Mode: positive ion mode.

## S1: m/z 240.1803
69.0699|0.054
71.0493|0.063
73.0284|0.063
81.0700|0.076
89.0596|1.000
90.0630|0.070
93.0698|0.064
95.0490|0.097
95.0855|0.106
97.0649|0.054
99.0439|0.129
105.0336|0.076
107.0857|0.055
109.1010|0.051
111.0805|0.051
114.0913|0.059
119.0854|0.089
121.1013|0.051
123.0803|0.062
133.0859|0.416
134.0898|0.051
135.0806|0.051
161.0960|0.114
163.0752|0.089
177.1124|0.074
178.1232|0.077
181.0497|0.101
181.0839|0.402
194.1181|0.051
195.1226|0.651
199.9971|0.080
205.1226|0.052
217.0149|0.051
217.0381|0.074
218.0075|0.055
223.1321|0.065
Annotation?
Ion C10H26NO5+, likely [M+NH4]+ of C10H22O5; structure open. This scan alone may not settle the call. Retention 1.8 min.
Fragment ions: m/z 69.0699 C5H9+ | m/z 71.0493 C4H7O+ | m/z 73.0284 C3H5O2+ | m/z 81.0700 C6H9+ | m/z 89.0596 C4H9O2+ | m/z 93.0698 C7H9+ | m/z 95.0490 C6H7O+ | m/z 95.0855 C7H11+ | m/z 97.0649 C6H9O+ | m/z 99.0439 C5H7O2+ | m/z 107.0857 C8H11+ | m/z 109.1010 C8H13+ | m/z 111.0805 C7H11O+ | m/z 119.0854 C9H11+ | m/z 121.1013 C9H13+ | m/z 123.0803 C8H11O+ | m/z 177.1124 C8H17O4+ (loss of C2H9NO) | m/z 195.1226 C8H19O5+ (loss of C2H7N)

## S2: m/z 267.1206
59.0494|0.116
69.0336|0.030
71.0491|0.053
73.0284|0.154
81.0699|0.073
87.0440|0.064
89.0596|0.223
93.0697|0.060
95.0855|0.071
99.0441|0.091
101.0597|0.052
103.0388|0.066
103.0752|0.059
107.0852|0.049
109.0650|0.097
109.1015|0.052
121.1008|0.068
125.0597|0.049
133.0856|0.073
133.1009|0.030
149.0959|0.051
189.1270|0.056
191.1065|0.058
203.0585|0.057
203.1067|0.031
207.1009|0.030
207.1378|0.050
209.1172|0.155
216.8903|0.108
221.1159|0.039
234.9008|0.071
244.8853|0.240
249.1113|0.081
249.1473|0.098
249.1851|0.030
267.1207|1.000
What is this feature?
Ion C12H20NaO5+, likely [M+Na]+ of C12H20O5; structure open. This scan alone may not settle the call. Retention 1.7 min.
Fragment ions: m/z 59.0494 C3H7O+ | m/z 69.0336 C4H5O+ | m/z 71.0491 C4H7O+ | m/z 73.0284 C3H5O2+ | m/z 81.0699 C6H9+ | m/z 87.0440 C4H7O2+ | m/z 89.0596 C4H9O2+ | m/z 93.0697 C7H9+ | m/z 95.0855 C7H11+ | m/z 99.0441 C5H7O2+ | m/z 101.0597 C5H9O2+ | m/z 103.0388 C4H7O3+ | m/z 103.0752 C5H11O2+ | m/z 107.0852 C8H11+ | m/z 109.0650 C7H9O+ | m/z 109.1015 C8H13+ | m/z 121.1008 C9H13+ | m/z 125.0597 C7H9O2+ | m/z 133.0856 C6H13O3+ | m/z 133.1009 C10H13+ | m/z 149.0959 C10H13O+ | m/z 191.1065 C12H15O2+ (loss of H5NaO3) | m/z 207.1009 C12H15O3+ (loss of H5NaO2) | m/z 209.1172 C12H17O3+ (loss of H3NaO2) | m/z 267.1207 C12H20NaO5+ precursor

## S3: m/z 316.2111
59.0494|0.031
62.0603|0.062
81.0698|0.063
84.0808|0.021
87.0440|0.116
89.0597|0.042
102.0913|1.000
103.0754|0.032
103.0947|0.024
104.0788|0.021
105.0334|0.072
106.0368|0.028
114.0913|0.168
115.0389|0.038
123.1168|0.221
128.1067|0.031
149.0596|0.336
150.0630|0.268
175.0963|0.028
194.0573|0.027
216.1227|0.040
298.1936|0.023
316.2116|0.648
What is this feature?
Ion C16H30NO5+, likely [M+H]+ of C16H29NO5; structure open. Retention 1.8 min.
Fragment ions: m/z 62.0603 C2H8NO+ | m/z 81.0698 C6H9+ | m/z 87.0440 C4H7O2+ | m/z 89.0597 C4H9O2+ | m/z 102.0913 C5H12NO+ | m/z 105.0334 C7H5O+ | m/z 114.0913 C6H12NO+ | m/z 123.1168 C9H15+ | m/z 149.0596 C9H9O2+ | m/z 316.2116 C16H30NO5+ precursor
Ranked candidates for C16H29NO5 [M+H]+: COC(=O)CCC(=O)OCCN1C(C)(C)CC(O)CC1(C)C 0.22 | CC1(C)CC(OC(=O)CCCC(=O)O)CC(C)(C)N1CCO (in silico) 0.09 | C=C(CC(=O)OC)OOCCN1C(C)(C)CC(O)CC1(C)C 0.06 | other 0.63

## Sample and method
Source given for the study: built environment
Acquired on: Q Exactive
Material: cloth surface swab
Extract: 50% ethanol
Method: C18 positive ESI Q Exactive Plus
Setting: office building
Surface location: couch_Rarmrest
Title: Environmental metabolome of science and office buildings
